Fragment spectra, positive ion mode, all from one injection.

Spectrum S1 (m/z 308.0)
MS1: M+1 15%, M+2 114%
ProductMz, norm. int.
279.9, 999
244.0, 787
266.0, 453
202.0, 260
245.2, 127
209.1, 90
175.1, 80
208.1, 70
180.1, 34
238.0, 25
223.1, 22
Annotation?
Likely inorganic or metal-containing ion. This scan alone may not settle the call. Elutes at 0.8 min. Collision energy 35.

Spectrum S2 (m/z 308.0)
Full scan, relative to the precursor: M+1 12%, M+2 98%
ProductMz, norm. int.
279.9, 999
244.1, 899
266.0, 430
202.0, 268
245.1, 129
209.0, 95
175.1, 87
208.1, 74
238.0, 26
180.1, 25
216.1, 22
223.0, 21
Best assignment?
Likely inorganic or metal-containing ion. Elutes at 0.9 min. Collision energy 35.

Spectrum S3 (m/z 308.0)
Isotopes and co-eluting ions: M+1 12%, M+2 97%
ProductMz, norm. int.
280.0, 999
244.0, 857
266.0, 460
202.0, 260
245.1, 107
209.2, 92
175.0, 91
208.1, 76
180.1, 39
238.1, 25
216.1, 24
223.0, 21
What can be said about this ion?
Likely inorganic or metal-containing ion. This scan alone may not settle the call. Elutes at 0.9 min. Collision energy 35.

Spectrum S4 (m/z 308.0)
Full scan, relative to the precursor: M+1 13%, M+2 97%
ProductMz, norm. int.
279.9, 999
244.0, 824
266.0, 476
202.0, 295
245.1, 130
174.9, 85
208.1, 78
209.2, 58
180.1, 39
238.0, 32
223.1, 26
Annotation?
Likely inorganic or metal-containing ion. This scan alone may not settle the call. Elutes at 0.9 min. Collision energy 35.

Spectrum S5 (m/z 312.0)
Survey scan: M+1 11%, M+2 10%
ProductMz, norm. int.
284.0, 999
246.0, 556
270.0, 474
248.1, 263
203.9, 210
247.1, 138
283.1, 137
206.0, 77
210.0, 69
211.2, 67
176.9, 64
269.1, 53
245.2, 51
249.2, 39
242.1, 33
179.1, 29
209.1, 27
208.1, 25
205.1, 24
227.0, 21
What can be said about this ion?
Likely inorganic or metal-containing ion. This scan alone may not settle the call. Elutes at 0.8 min. Collision energy 35.

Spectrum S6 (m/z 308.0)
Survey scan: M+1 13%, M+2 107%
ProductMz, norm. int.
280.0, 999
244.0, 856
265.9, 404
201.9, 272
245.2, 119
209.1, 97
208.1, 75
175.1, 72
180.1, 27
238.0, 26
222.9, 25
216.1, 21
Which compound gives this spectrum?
Likely inorganic or metal-containing ion. This scan alone may not settle the call. Elutes at 0.8 min. Collision energy 35.

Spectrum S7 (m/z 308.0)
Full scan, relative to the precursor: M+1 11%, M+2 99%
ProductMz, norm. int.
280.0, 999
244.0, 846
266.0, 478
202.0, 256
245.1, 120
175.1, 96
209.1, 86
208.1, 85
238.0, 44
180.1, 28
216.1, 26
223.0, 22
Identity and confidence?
Likely inorganic or metal-containing ion. This scan alone may not settle the call. Elutes at 0.8 min. Collision energy 35.

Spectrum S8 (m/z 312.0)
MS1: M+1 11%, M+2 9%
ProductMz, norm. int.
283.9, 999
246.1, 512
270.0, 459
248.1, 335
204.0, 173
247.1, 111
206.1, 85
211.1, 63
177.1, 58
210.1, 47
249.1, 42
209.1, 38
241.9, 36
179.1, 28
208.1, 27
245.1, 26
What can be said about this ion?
Likely inorganic or metal-containing ion. This scan alone may not settle the call. Elutes at 0.7 min. Collision energy 35.

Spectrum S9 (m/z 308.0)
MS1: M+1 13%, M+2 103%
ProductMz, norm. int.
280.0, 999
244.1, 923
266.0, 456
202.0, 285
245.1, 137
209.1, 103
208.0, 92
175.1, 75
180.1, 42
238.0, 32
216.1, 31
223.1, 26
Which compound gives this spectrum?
Likely inorganic or metal-containing ion. This scan alone may not settle the call. Elutes at 0.8 min. Collision energy 35.

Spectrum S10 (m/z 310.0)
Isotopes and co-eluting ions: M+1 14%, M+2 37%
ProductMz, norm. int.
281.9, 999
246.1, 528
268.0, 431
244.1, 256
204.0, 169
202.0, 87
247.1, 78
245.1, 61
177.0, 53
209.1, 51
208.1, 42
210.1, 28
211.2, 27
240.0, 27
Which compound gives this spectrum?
Likely inorganic or metal-containing ion. This scan alone may not settle the call. Elutes at 0.8 min. Collision energy 35.

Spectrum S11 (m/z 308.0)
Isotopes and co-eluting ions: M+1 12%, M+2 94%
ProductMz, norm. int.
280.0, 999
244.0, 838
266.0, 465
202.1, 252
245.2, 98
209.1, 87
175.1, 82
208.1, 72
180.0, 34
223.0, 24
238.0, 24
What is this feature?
Likely inorganic or metal-containing ion. This scan alone may not settle the call. Elutes at 0.8 min. Collision energy 35.

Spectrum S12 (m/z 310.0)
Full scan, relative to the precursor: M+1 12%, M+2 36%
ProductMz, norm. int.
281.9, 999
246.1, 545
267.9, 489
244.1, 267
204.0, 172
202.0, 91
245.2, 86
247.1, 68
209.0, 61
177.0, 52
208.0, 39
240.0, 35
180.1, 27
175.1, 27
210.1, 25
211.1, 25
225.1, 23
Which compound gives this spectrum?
Likely inorganic or metal-containing ion. This scan alone may not settle the call. Elutes at 0.8 min. Collision energy 35.

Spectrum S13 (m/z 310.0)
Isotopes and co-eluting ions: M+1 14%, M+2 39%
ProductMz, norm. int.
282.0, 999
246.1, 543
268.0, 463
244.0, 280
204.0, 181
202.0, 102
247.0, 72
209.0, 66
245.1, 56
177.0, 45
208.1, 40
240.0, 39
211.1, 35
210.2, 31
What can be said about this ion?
Likely inorganic or metal-containing ion. This scan alone may not settle the call. Elutes at 0.7 min. Collision energy 35.

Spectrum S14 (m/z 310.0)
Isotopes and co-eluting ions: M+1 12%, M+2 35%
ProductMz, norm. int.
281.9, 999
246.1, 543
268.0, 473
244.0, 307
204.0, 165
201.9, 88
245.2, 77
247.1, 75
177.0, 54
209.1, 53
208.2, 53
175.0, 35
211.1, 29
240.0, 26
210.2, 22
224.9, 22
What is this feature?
Likely inorganic or metal-containing ion. This scan alone may not settle the call. Elutes at 0.8 min. Collision energy 35.

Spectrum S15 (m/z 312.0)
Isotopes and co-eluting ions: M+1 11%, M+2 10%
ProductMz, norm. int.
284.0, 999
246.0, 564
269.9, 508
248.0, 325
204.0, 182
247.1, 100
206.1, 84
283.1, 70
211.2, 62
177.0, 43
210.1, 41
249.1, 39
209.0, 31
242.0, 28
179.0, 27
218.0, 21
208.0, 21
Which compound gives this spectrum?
Likely inorganic or metal-containing ion. This scan alone may not settle the call. Elutes at 0.8 min. Collision energy 35.

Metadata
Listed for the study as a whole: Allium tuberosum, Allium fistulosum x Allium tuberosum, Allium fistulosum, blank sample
MS platform: LTQ-FT (Thermo Fisher Scientific)
Run details: cultivar: Kinumidori; tissue: leaf; organism: Allium tuberosum
Study: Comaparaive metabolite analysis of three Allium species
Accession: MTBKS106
